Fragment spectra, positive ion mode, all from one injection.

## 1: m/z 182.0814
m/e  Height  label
117.9907  23
119.0494  23  C8H7O+ loss of CH5NO2
123.0443  34  C7H7O2+ loss of C2H5NO
136.0012  10
136.0758  100  C8H10NO+ tyrosine immonium
139.9880  26
140.9957  8
147.0442  20  C9H7O2+ loss of H2O + NH3
165.0547  43  C9H9O3+ loss of NH3
182.0807  12  C9H12NO3+ precursor
[M+H]+ of C9H11NO3, probably Tyrosine, NC(Cc1ccc(O)cc1)C(=O)O. Elutes at 22 s.
Structure candidates for C9H11NO3 [M+H]+, most likely first: Tyrosine, NC(Cc1ccc(O)cc1)C(=O)O: 0.77; something else: 0.23

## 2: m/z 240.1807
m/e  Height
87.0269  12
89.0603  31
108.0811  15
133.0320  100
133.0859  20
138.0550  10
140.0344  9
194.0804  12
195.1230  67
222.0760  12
Ion formula probably C10H26NO5+. The call may need more than this one scan. Elutes at 23 s.

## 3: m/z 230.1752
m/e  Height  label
95.0861  10  C7H11+
100.0762  52  C5H10NO+
101.0603  20  C5H9O2+
116.0710  22  C5H10NO2+
130.1228  24  C7H16NO+
184.0970  64
212.0918  100
212.1646  98  C12H22NO2+ loss of H2O
213.0959  9
230.1745  96  C12H24NO3+ precursor
Ion formula probably C12H24NO3+. Elutes at 24 s.

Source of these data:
Organism: Mus musculus
MS platform: Q Exactive
Treatment: iron-supplemented diet (0.6% Fe)
Time: day 75
Extract: methanol-water (4:1)
Method: C18 reverse phase, ESI positive, Q Exactive, microflow
Diet phase: returned to normal diet
Material: feces
Health: healthy
Title: 09182020 Mouse diet study microflow
MassIVE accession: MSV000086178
